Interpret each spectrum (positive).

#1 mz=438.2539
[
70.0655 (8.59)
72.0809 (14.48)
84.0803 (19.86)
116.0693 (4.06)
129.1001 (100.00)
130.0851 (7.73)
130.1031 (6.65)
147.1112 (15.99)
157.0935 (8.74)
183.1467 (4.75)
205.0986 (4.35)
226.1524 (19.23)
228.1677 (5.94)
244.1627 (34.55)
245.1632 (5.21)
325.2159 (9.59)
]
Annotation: Low-mass fragments fit 84.0803 C5H10N+, 72.0809 C4H10N+, 70.0655 C4H8N+. Retention time: 3.0 min.

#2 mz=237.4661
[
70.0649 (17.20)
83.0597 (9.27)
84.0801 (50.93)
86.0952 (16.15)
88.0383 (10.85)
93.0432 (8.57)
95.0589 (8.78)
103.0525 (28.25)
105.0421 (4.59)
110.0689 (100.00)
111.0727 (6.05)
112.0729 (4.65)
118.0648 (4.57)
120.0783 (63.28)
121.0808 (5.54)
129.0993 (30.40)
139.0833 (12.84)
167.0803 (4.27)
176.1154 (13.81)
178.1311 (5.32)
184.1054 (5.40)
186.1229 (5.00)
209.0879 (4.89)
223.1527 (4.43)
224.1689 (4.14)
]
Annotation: No annotation. Retention time: 3.1 min.

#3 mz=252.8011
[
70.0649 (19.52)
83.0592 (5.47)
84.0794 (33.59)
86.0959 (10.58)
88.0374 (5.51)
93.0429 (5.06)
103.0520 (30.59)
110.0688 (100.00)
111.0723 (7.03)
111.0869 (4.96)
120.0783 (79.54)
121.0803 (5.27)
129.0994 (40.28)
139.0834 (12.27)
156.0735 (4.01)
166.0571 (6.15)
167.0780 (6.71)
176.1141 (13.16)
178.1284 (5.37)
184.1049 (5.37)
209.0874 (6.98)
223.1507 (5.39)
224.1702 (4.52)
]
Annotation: Unknown. Retention time: 3.1 min.

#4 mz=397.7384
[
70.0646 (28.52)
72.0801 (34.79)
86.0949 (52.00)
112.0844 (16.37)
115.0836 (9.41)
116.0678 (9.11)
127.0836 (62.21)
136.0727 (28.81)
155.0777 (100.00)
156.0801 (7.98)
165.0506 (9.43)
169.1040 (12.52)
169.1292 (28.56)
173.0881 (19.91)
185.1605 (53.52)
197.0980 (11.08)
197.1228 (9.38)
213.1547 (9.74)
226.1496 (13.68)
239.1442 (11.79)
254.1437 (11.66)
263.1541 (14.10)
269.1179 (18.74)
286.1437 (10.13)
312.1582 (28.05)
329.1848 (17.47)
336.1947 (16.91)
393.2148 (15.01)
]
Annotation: Low-mass fragments fit 72.0801 C4H10N+, 70.0646 C4H8N+. Retention time: 3.2 min.

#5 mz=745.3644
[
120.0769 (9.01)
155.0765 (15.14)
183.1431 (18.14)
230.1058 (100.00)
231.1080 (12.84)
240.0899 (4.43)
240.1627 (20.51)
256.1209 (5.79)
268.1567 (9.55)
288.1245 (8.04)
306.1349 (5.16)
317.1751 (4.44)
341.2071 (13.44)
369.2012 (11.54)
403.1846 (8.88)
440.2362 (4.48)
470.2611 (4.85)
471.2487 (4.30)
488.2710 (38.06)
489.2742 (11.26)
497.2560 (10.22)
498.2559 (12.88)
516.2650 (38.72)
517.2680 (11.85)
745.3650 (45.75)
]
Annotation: Tentative formulas, best first: C37H53N4O12+ (90% of fragment height). Retention time: 3.4 min.

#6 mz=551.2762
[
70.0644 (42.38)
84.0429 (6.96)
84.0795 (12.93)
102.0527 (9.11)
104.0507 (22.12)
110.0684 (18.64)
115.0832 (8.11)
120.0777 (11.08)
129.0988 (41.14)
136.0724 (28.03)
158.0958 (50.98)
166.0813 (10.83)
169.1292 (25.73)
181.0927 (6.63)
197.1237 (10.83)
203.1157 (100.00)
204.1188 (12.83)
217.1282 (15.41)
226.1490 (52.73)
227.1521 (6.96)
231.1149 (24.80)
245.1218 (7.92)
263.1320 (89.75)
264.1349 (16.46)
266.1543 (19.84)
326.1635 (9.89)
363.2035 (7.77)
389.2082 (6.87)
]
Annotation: Low-mass fragments fit 158.0958 C11H12N+, 70.0644 C4H8N+. Retention time: 3.7 min.

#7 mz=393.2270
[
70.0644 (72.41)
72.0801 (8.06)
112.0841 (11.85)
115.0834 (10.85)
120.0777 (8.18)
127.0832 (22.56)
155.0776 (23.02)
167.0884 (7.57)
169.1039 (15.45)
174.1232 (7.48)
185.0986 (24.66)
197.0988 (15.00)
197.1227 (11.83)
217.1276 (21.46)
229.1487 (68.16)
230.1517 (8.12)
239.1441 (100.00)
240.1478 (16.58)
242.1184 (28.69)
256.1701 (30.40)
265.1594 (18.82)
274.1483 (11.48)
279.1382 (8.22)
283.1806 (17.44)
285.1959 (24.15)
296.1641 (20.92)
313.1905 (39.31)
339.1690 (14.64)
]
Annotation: Low-mass fragments fit 174.1232 C7H16N3O2+, 72.0801 C4H10N+, 70.0644 C4H8N+. Retention time: 3.8 min.

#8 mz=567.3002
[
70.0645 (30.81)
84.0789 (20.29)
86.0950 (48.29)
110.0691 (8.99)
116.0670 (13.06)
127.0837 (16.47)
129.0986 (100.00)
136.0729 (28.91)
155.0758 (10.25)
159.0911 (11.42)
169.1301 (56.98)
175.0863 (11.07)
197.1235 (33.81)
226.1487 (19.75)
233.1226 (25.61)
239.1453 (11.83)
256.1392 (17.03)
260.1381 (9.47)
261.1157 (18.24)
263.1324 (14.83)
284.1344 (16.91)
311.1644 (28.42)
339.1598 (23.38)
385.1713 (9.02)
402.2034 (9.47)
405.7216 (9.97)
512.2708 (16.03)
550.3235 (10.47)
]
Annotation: Low-mass fragments fit 159.0911 C10H11N2+, 70.0645 C4H8N+. Retention time: 3.9 min.

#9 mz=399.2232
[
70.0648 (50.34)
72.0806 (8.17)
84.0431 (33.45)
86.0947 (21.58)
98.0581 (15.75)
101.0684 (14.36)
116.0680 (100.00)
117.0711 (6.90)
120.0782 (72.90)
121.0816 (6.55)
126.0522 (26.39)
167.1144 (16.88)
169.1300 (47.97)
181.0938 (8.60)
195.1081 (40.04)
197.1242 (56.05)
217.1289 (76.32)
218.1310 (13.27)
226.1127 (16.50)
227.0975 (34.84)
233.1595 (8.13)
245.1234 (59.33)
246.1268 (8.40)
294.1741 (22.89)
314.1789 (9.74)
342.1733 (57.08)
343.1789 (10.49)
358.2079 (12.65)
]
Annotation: Tentative composition C18H31N4O6+. Retention time: 3.9 min.
Peak formulas, by exact mass: 245.1234 = C9H17N4O4+; 227.0975 = C5H15N4O6+; 217.1289 = C8H17N4O3+; 197.1242 = C5H17N4O4+; 195.1081 = C5H15N4O4+; 181.0938 = C4H13N4O4+; 167.1144 = C4H15N4O3+; 72.0806 = C4H10N+; 70.0648 = C4H8N+

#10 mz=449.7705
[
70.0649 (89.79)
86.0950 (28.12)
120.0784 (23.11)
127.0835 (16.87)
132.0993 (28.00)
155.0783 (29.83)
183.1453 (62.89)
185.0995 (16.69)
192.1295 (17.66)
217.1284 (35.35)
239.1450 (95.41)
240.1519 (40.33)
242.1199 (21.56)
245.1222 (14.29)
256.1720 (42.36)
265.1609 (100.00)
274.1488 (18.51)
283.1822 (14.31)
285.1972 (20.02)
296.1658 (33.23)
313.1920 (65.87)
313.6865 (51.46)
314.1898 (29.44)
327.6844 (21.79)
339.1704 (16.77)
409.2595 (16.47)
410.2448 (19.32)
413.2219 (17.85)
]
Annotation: Low-mass fragments fit 70.0649 C4H8N+. Retention time: 4.1 min.

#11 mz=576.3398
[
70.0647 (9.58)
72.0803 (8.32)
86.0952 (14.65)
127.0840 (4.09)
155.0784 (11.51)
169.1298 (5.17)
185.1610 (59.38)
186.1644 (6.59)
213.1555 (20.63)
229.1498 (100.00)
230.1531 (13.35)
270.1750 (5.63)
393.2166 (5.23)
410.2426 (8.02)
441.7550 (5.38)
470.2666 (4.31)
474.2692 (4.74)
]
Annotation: Low-mass fragments fit 72.0803 C4H10N+, 70.0647 C4H8N+. Retention time: 4.1 min.

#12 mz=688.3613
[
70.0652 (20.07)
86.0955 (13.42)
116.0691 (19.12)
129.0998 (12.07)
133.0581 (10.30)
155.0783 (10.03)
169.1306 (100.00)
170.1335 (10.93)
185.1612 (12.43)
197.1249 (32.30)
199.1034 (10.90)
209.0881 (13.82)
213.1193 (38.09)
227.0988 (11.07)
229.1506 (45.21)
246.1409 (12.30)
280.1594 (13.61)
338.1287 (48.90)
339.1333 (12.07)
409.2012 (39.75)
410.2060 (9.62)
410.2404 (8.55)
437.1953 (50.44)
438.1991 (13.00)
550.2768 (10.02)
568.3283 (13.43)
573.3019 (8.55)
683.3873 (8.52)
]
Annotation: Low-mass fragments fit 70.0652 C4H8N+. Retention time: 4.2 min.

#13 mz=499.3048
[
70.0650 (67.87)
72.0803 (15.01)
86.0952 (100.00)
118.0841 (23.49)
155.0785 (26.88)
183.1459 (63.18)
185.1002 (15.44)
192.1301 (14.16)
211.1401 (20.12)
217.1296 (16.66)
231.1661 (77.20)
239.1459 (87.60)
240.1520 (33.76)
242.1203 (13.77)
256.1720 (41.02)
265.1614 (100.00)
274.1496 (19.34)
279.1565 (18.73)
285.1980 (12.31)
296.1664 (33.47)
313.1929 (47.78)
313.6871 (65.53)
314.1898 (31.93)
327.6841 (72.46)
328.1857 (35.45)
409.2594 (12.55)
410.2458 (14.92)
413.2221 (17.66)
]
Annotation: Low-mass fragments fit 72.0803 C4H10N+, 70.0650 C4H8N+. Retention time: 4.3 min.

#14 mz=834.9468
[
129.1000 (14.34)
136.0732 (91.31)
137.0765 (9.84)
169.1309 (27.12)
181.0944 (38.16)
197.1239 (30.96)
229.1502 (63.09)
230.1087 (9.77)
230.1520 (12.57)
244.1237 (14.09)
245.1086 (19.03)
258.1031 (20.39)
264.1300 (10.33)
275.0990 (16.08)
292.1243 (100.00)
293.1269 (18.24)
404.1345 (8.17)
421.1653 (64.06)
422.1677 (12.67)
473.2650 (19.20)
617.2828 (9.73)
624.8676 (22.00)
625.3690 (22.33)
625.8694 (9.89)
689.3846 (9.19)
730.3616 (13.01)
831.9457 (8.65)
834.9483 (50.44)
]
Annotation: Unknown. Retention time: 4.3 min.

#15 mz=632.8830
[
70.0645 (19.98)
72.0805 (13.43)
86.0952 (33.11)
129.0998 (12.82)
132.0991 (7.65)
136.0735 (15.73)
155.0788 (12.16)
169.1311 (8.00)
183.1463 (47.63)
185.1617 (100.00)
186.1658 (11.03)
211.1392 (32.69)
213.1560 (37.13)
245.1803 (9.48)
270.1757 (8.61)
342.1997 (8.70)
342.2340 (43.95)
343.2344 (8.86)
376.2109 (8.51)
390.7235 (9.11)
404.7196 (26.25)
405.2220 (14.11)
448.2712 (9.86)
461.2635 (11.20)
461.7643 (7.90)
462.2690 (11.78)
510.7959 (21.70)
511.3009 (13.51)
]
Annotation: Low-mass fragments fit 72.0805 C4H10N+, 70.0645 C4H8N+. Retention time: 4.4 min.

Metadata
Source given for the study: food metagenome
Acquired on: maXis
Preparation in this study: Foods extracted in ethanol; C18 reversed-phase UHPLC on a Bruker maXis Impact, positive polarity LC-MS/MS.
Sample metadata: dose: 10x dilution; method: C18 RP-UHPLC, positive mode, maXis Impact; extract: ethanol; material: food
Data set: FOOD Project - Plate 1
